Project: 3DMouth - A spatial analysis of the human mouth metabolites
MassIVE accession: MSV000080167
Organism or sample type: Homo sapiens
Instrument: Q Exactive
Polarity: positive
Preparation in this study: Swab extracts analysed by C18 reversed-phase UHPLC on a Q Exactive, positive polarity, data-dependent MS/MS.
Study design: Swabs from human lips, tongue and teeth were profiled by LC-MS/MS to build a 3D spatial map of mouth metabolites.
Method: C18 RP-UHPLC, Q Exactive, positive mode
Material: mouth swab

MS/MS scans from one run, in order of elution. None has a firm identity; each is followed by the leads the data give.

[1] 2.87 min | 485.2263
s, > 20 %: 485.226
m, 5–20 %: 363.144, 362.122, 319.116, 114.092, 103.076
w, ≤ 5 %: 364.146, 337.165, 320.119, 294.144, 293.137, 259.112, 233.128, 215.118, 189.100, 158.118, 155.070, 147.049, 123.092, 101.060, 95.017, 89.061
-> Likely formula C25H30N6O3 ([M+Na]+, ion C25H30N6NaO3+). This scan alone may not settle the call. Confidence 0.72.
Peak formulas, by exact mass: 101.060: C5H9O2+ | 103.076: C5H11O2+ | 114.092: C6H12NO+ | 123.092: C7H11N2+ | 158.118: C8H16NO2+ | 319.116: C16H16N4NaO2+ | 362.122: C17H17N5NaO3+ | 485.226: C25H30N6NaO3+ precursor

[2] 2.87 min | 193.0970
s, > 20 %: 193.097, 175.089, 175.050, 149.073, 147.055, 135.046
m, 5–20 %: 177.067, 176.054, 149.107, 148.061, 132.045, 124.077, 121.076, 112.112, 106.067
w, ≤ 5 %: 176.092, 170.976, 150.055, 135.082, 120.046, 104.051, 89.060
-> Best ion formula, uncertain: C10H13N2O2+. Confidence 0.88.
Peak formulas, by exact mass: 104.051: C7H6N+ (C3H7NO2 lost) | 106.067: C7H8N+ (C3H5NO2 lost) | 120.046: C7H6NO+ (C3H7NO lost) | 121.076: C7H9N2+ (C3H4O2 lost) | 124.077: C7H10NO+ (C3H3NO lost) | 132.045: C8H6NO+ (C2H7NO lost) | 135.046: C8H7O2+ (C2H6N2 lost) | 135.082: C9H11O+ (CH2N2O lost) | 147.055: C8H7N2O+ (C2H6O lost) | 149.073: C8H9N2O+ (C2H4O lost) | 149.107: C9H13N2+ (CO2 lost) | 150.055: C8H8NO2+ (C2H5N lost) | 177.067: C9H9N2O2+ (CH4 lost) | 193.097: C10H13N2O2+ precursor

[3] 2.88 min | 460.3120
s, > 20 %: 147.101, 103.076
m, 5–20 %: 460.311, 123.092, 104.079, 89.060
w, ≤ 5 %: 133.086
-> Tentatively COCCOCCOCCOCCOCCOCCOCCOCCOCCOC (C20H42O10, [M+NH4]+). Likely class: Organooxygen compounds. Confidence 0.65.
Peak formulas, by exact mass: 89.060: C4H9O2+ | 103.076: C5H11O2+ | 133.086: C6H13O3+ | 147.101: C7H15O3+ | 460.311: C20H46NO10+ precursor
Structure candidates for C20H42O10 [M+NH4]+, most likely first: COCCOCCOCCOCCOCCOCCOCCOCCOCCOC: 0.65 | something else: 0.35
